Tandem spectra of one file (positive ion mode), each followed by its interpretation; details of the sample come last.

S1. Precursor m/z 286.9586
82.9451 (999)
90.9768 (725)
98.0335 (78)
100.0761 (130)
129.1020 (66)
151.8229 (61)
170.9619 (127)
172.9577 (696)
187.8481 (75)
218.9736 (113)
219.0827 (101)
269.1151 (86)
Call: Reads as inorganic or metal-containing ion. RT = 0.6 min

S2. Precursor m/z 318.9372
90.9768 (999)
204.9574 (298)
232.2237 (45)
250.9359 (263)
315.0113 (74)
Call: Reads as inorganic or metal-containing ion. RT = 0.6 min

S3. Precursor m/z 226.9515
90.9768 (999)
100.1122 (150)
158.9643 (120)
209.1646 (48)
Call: Reads as inorganic or metal-containing ion. RT = 0.6 min

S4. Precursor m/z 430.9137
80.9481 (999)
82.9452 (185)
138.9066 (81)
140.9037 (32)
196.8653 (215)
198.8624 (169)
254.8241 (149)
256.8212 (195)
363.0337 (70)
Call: Reads as inorganic or metal-containing ion. RT = 0.6 min

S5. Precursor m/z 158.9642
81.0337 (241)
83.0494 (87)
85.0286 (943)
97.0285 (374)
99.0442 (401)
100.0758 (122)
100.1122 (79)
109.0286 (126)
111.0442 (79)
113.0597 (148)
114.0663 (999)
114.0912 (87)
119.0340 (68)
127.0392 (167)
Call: Reads as inorganic or metal-containing ion. This scan alone may not settle the call. RT = 0.7 min

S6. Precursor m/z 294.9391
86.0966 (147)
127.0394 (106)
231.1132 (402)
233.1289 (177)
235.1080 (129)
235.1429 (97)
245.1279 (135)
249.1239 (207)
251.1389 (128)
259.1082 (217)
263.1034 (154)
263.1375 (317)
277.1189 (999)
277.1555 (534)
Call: Reads as inorganic or metal-containing ion. This scan alone may not settle the call. RT = 0.7 min

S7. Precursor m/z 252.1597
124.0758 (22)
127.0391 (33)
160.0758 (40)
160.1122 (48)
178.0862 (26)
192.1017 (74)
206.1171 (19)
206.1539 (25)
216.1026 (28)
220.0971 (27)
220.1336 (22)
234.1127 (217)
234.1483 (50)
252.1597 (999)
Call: Ion C14H22NO3+, likely [M+H]+ of C14H21NO3; structure open. RT = 0.7 min

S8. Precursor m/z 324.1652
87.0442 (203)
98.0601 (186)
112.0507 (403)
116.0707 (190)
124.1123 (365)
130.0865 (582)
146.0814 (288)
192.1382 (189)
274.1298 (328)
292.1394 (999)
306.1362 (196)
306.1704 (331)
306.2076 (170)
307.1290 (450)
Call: Ion C13H26NO8+, likely [M+H]+ of C13H25NO8; structure open. This scan alone may not settle the call. RT = 0.7 min.
Assigned peaks: m/z 292.1394 C12H22NO7+ (CH4O lost) | m/z 274.1298 C12H20NO6+ (CH6O2 lost) | m/z 192.1382 C12H18NO+ (CH8O7 lost) | m/z 146.0814 C6H12NO3+ (C7H14O5 lost) | m/z 130.0865 C6H12NO2+ (C7H14O6 lost) | m/z 124.1123 C8H14N+ | m/z 116.0707 C5H10NO2+ | m/z 98.0601 C5H8NO+ | m/z 87.0442 C4H7O2+

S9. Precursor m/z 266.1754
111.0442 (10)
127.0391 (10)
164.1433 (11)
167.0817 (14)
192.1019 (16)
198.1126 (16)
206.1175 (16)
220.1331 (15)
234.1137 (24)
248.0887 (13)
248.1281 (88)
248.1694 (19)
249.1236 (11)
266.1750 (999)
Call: Ion formula probably C15H24NO3+. RT = 0.7 min

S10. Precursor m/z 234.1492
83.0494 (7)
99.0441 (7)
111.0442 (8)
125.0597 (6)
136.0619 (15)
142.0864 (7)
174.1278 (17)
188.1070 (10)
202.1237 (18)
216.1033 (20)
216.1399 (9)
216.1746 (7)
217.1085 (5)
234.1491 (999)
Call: The ion is C14H20NO2+. RT = 0.7 min.
Assigned peaks: m/z 234.1491 C14H20NO2+ precursor | m/z 202.1237 C13H16NO+ (CH4O lost) | m/z 188.1070 C12H14NO+ (C2H6O lost) | m/z 174.1278 C12H16N+ (C2H4O2 lost) | m/z 142.0864 C7H12NO2+ (C7H8 lost) | m/z 125.0597 C7H9O2+ (C7H11N lost) | m/z 111.0442 C6H7O2+ (C8H13N lost) | m/z 99.0441 C5H7O2+ (C9H13N lost) | m/z 83.0494 C5H7O+ (C9H13NO lost)

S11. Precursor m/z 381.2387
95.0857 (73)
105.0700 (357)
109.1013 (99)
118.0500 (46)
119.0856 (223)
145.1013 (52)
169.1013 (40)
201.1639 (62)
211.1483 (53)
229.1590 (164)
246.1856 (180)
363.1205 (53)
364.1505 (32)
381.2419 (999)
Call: Ranked ion formulas (unconfirmed): C20H33N2O5+ 0.45. Fragments with one fitting formula: 169.1013 C13H13+, 145.1013 C11H13+, 119.0856 C9H11+, 118.0500 C4H8NO3+, 109.1013 C8H13+, 105.0700 C8H9+, 95.0857 C7H11+. RT = 0.7 min

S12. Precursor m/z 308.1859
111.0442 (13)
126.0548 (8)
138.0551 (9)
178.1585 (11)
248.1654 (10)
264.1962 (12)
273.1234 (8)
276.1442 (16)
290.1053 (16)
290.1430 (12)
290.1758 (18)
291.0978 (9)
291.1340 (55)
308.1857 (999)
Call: Ion formula probably C17H26NO4+. RT = 0.7 min.
Assigned peaks: m/z 308.1857 C17H26NO4+ precursor | m/z 290.1758 C17H24NO3+ (H2O lost) | m/z 264.1962 C16H26NO2+ (CO2 lost) | m/z 248.1654 C15H22NO2+ (C2H4O2 lost) | m/z 178.1585 C12H20N+ (C5H6O4 lost) | m/z 138.0551 C7H8NO2+ (C10H18O2 lost) | m/z 126.0548 C6H8NO2+ (C11H18O2 lost) | m/z 111.0442 C6H7O2+ (C11H19NO2 lost)

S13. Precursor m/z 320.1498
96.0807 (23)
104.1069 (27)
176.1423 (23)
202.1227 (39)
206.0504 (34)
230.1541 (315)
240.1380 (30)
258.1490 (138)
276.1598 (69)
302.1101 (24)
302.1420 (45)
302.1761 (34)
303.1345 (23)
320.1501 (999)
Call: Ion formula probably C17H22NO5+. This spectrum alone may not be enough to confirm it. RT = 0.7 min.
Assigned peaks: m/z 320.1501 C17H22NO5+ precursor | m/z 276.1598 C16H22NO3+ (CO2 lost) | m/z 258.1490 C16H20NO2+ (CH2O3 lost) | m/z 240.1380 C16H18NO+ (CH4O4 lost) | m/z 230.1541 C15H20NO+ (C2H2O4 lost) | m/z 202.1227 C13H16NO+ (C4H6O4 lost) | m/z 104.1069 C5H14NO+ | m/z 96.0807 C6H10N+

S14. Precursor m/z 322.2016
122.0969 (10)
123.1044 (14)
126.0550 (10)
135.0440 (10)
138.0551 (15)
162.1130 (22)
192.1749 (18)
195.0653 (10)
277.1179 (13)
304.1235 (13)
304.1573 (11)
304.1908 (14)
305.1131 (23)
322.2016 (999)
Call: Ion formula probably C18H28NO4+. RT = 0.8 min.
Assigned peaks: m/z 322.2016 C18H28NO4+ precursor | m/z 304.1908 C18H26NO3+ (H2O lost) | m/z 195.0653 C10H11O4+ (C8H17N lost) | m/z 192.1749 C13H22N+ (C5H6O4 lost) | m/z 162.1130 C7H16NO3+ (C11H12O lost) | m/z 138.0551 C7H8NO2+ (C11H20O2 lost) | m/z 135.0440 C8H7O2+ (C10H21NO2 lost) | m/z 126.0550 C6H8NO2+ (C12H20O2 lost) | m/z 122.0969 C8H12N+

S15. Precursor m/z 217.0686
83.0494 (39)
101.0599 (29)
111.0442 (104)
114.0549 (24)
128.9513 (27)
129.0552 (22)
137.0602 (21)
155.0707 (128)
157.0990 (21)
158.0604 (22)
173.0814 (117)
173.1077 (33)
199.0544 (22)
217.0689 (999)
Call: Ion C7H14NaO6+, likely [M+Na]+ of C7H14O6; structure open. RT = 0.8 min

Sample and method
Source given for the study: Ocean Environmental Samples
Instrument: Q Exactive
This injection: method: Q Exactive
Data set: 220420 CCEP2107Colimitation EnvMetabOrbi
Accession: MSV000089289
